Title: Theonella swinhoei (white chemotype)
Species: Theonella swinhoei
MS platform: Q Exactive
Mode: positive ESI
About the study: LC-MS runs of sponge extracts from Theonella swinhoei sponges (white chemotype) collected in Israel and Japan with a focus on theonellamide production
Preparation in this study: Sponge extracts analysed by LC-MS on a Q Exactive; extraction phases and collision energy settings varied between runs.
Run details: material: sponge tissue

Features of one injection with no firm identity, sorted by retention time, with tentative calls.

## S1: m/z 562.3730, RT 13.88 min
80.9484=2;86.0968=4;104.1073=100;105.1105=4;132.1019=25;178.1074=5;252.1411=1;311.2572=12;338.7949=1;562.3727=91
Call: Fragments with one fitting formula: 132.1019 C6H14NO2+, 104.1073 C5H14NO+.

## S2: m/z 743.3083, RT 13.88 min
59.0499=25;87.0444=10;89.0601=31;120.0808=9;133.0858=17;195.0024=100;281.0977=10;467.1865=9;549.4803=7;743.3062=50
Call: Fragments with one fitting formula: 133.0858 C6H13O3+, 120.0808 C8H10N+, 89.0601 C4H9O2+, 87.0444 C4H7O2+.

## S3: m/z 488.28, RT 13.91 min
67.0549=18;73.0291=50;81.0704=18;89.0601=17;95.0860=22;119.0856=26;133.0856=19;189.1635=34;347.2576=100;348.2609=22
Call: Fragments with one fitting formula: 119.0856 C9H11+, 95.0860 C7H11+, 89.0601 C4H9O2+, 81.0704 C6H9+, 73.0291 C3H5O2+, 67.0549 C5H7+.

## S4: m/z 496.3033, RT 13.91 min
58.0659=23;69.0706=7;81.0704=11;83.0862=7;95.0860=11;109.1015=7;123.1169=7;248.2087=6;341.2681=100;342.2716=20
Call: Fragments with one fitting formula: 123.1169 C9H15+, 109.1015 C8H13+, 95.0860 C7H11+, 83.0862 C6H11+, 81.0704 C6H9+, 69.0706 C5H9+.

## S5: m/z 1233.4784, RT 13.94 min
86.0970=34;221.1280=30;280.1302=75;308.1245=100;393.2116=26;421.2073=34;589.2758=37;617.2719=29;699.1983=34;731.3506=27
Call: Fragments with one fitting formula: 86.0970 C5H12N+.

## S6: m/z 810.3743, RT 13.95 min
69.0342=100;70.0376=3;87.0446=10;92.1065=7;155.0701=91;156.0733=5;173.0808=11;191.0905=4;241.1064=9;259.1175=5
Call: Fragments with one fitting formula: 87.0446 C4H7O2+, 69.0342 C4H5O+.

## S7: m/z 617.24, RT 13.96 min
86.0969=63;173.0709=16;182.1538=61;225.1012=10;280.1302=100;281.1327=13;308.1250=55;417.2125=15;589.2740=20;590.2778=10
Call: Fragments with one fitting formula: 86.0969 C5H12N+.

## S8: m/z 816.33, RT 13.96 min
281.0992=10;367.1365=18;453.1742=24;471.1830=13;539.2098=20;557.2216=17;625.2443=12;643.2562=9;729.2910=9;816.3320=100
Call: Unassigned.

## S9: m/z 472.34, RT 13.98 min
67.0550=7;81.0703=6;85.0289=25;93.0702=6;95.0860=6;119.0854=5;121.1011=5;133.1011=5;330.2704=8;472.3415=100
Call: Fragments with one fitting formula: 133.1011 C10H13+, 121.1011 C9H13+, 119.0854 C9H11+, 95.0860 C7H11+, 93.0702 C7H9+, 85.0289 C4H5O2+, 81.0703 C6H9+.

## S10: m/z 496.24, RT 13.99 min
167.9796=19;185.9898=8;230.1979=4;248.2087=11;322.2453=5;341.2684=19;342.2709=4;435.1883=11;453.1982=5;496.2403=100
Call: Not annotated.

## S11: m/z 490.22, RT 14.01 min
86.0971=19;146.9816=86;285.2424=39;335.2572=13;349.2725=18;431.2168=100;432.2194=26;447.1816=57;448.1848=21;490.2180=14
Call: Fragments with one fitting formula: 86.0971 C5H12N+.

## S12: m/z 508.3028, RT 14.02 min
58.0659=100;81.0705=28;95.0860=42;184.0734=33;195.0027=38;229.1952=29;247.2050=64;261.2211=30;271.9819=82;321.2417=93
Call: Fragments with one fitting formula: 95.0860 C7H11+, 81.0705 C6H9+.

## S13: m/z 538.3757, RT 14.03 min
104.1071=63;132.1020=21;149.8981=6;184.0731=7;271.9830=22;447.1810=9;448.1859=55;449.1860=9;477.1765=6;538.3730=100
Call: Fragments with one fitting formula: 132.1020 C6H14NO2+, 104.1071 C5H14NO+.

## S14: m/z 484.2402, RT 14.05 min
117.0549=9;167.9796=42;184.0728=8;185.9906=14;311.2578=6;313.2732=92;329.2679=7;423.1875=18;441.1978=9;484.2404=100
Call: Fragments with one fitting formula: 117.0549 C5H9O3+.

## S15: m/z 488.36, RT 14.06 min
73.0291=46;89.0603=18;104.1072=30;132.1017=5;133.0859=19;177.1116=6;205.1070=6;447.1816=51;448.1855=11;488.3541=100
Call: Fragments with one fitting formula: 133.0859 C6H13O3+, 104.1072 C5H14NO+, 89.0603 C4H9O2+, 73.0291 C3H5O2+.

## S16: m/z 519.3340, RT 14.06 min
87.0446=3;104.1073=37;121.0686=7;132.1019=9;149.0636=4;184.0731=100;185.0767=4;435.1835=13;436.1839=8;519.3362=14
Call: Fragments with one fitting formula: 132.1019 C6H14NO2+, 104.1073 C5H14NO+.

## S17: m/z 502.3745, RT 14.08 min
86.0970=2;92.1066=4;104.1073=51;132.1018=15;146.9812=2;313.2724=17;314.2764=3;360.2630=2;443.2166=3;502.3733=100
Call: Fragments with one fitting formula: 132.1018 C6H14NO2+, 104.1073 C5H14NO+.

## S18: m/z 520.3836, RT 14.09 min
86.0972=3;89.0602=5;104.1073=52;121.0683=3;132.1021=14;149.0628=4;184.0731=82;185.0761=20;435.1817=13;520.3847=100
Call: Fragments with one fitting formula: 132.1021 C6H14NO2+, 104.1073 C5H14NO+, 89.0602 C4H9O2+.

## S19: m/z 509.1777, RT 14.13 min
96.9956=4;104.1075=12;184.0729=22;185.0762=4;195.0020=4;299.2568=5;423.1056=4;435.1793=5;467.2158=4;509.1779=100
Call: Fragments with one fitting formula: 104.1075 C5H14NO+.

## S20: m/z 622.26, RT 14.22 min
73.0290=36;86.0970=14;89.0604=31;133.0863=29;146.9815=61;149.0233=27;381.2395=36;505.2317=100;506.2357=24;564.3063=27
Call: Fragments with one fitting formula: 149.0233 C8H5O3+, 133.0863 C6H13O3+, 89.0604 C4H9O2+, 86.0970 C5H12N+, 73.0290 C3H5O2+.

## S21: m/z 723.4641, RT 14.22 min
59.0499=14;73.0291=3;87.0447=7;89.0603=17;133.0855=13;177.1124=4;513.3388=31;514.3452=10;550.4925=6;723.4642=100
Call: Fragments with one fitting formula: 89.0603 C4H9O2+, 87.0447 C4H7O2+, 73.0291 C3H5O2+.

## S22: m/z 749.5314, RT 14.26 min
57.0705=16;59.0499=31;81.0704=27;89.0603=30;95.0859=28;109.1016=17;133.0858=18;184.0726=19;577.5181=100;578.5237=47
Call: Fragments with one fitting formula: 109.1016 C8H13+, 95.0859 C7H11+, 89.0603 C4H9O2+, 81.0704 C6H9+, 57.0705 C4H9+.

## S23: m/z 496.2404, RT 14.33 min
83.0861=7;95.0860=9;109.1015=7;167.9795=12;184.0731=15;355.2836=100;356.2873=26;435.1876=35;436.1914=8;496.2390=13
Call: Fragments with one fitting formula: 109.1015 C8H13+, 95.0860 C7H11+, 83.0861 C6H11+.

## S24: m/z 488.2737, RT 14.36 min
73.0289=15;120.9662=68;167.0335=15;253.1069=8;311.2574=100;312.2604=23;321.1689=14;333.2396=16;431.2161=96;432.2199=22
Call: Fragments with one fitting formula: 73.0289 C3H5O2+.

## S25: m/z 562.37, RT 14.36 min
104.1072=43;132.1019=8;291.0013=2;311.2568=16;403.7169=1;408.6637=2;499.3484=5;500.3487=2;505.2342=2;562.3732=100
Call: Fragments with one fitting formula: 132.1019 C6H14NO2+, 104.1072 C5H14NO+.

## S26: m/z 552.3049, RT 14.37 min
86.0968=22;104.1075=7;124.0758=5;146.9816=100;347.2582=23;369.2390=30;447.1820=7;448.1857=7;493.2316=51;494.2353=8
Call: Fragments with one fitting formula: 104.1075 C5H14NO+, 86.0968 C5H12N+.

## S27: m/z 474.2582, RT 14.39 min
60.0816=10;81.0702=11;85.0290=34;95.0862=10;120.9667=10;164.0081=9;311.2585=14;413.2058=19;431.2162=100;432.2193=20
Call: Fragments with one fitting formula: 95.0862 C7H11+, 85.0290 C4H5O2+, 81.0702 C6H9+.

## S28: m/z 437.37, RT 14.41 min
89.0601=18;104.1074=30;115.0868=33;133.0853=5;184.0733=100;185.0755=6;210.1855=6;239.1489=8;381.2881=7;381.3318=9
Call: Fragments with one fitting formula: 115.0868 C5H11N2O+, 104.1074 C5H14NO+, 89.0601 C4H9O2+.

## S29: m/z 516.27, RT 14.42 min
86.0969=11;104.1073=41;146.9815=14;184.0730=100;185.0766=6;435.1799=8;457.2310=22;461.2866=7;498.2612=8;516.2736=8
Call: Fragments with one fitting formula: 104.1073 C5H14NO+, 86.0969 C5H12N+.

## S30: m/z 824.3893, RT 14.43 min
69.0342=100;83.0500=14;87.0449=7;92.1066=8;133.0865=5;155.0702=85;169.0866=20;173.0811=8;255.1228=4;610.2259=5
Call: Fragments with one fitting formula: 169.0866 C9H13O3+, 133.0865 C6H13O3+, 69.0342 C4H5O+.
